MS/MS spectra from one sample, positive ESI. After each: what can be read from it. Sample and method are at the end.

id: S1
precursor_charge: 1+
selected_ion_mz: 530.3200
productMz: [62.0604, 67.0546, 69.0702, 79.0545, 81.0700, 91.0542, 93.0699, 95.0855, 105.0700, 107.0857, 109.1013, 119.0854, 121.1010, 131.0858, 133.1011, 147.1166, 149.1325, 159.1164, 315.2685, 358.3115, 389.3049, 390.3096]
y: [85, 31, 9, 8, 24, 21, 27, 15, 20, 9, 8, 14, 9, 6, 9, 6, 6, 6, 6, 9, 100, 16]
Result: By mass alone: 159.1164 C12H15+, 149.1325 C11H17+, 147.1166 C11H15+, 133.1011 C10H13+, 131.0858 C10H11+, 121.1010 C9H13+, 119.0854 C9H11+, 109.1013 C8H13+, 107.0857 C8H11+, 105.0700 C8H9+, 95.0855 C7H11+, 93.0699 C7H9+, 91.0542 C7H7+, 81.0700 C6H9+, 79.0545 C6H7+, 69.0702 C5H9+, 67.0546 C5H7+, 62.0604 C2H8NO+. Possible markers: 91.0542 (benzyl or tropylium). Ranked ion formulas (unconfirmed): C27H45N3NaO6+, score 0.14. Observed at 388 s.

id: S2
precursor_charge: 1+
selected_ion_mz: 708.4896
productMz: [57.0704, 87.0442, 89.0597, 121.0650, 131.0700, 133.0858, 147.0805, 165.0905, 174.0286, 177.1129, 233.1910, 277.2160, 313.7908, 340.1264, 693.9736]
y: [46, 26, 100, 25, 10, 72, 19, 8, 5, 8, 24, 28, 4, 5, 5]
ion: ["C4H9+", "C4H7O2+", "C4H9O2+", "C8H9O+", "C6H11O3+", "C6H13O3+", "C10H11O+", "C10H13O2+", null, "C8H17O4+", "C16H25O+", "C18H29O2+", null, null, null]
Result: Likely Octoxynol-11, CC(C)(C)CC(C)(C)c1ccc(OCCOCCOCCOCCOCCOCCOCCOCCOCCOCCOCCO)cc1 (C36H66O12, [M+NH4]+). (p = 0.75). Observed at 387 s.
Chance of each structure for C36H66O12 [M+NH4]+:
  75% Octoxynol-11, CC(C)(C)CC(C)(C)c1ccc(OCCOCCOCCOCCOCCOCCOCCOCCOCCOCCOCCO)cc1
  3% CCCCCCCCc1ccc(OCCOCCOCCOCCOCCOCCOCCOCCOCCOCCOCCO)cc1
  22% other

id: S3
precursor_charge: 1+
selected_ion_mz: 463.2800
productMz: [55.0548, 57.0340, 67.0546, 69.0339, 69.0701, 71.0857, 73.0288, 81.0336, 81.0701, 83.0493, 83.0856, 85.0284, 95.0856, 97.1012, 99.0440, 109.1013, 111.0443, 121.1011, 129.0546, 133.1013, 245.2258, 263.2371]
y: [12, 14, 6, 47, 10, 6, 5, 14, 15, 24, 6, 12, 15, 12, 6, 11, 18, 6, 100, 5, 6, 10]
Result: By mass alone: 129.0546 C6H9O3+, 121.1011 C9H13+, 111.0443 C6H7O2+, 109.1013 C8H13+, 99.0440 C5H7O2+, 97.1012 C7H13+, 95.0856 C7H11+, 85.0284 C4H5O2+, 83.0856 C6H11+, 83.0493 C5H7O+, 81.0701 C6H9+, 81.0336 C5H5O+, 71.0857 C5H11+, 69.0701 C5H9+, 69.0339 C4H5O+, 67.0546 C5H7+, 57.0340 C3H5O+, 55.0548 C4H7+. Observed at 386 s.

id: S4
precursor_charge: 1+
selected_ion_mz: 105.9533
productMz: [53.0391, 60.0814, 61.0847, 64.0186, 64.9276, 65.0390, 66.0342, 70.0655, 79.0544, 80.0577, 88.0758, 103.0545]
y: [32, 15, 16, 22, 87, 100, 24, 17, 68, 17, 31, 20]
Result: No annotation. Observed at 388 s.

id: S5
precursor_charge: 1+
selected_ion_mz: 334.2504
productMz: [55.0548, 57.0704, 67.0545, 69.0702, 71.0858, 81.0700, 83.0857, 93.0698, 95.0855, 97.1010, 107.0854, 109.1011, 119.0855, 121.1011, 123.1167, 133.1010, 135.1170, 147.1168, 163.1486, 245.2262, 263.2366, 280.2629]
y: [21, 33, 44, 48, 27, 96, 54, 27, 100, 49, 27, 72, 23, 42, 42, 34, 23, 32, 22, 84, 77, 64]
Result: By mass alone: 163.1486 C12H19+, 147.1168 C11H15+, 135.1170 C10H15+, 133.1010 C10H13+, 123.1167 C9H15+, 121.1011 C9H13+, 119.0855 C9H11+, 109.1011 C8H13+, 107.0854 C8H11+, 97.1010 C7H13+, 95.0855 C7H11+, 93.0698 C7H9+, 83.0857 C6H11+, 81.0700 C6H9+, 71.0858 C5H11+, 69.0702 C5H9+, 67.0545 C5H7+, 57.0704 C4H9+, 55.0548 C4H7+. Observed at 389 s.

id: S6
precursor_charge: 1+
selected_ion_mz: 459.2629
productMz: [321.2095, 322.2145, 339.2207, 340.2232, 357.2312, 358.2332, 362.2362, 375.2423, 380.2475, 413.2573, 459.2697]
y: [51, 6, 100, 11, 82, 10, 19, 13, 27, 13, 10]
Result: Precursor loses CH2O2 to 413.2573. Ranked ion formulas (unconfirmed): C21H39N4O5S+, score 0.31. Observed at 387 s.

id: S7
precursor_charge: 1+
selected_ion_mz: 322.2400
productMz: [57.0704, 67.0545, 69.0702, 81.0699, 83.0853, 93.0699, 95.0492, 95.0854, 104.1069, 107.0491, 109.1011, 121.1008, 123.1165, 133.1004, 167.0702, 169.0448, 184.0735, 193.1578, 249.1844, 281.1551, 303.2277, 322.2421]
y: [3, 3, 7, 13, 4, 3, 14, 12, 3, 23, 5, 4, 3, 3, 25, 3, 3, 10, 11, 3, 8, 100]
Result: By mass alone: 121.1008 C9H13+, 109.1011 C8H13+, 107.0491 C7H7O+, 104.1069 C5H14NO+, 95.0854 C7H11+, 95.0492 C6H7O+, 93.0699 C7H9+, 83.0853 C6H11+, 81.0699 C6H9+, 69.0702 C5H9+, 67.0545 C5H7+, 57.0704 C4H9+. Observed at 387 s.

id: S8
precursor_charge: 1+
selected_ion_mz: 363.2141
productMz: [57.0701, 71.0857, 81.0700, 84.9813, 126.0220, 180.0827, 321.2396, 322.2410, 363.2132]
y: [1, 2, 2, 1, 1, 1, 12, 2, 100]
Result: Ion formula probably C19H32NaO5+. This ion alone may not settle the call. Observed at 388 s.

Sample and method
Sample origin: Mus musculus
Instrument: Q Exactive
Sample metadata: method: C18 reverse phase, positive mode, Q Exactive; material: serum; treatment: control (no sleep deprivation); strain: C57BL/6N; health: healthy; extract: methanol-water (4:1)
Study: ONR Primary - plasma
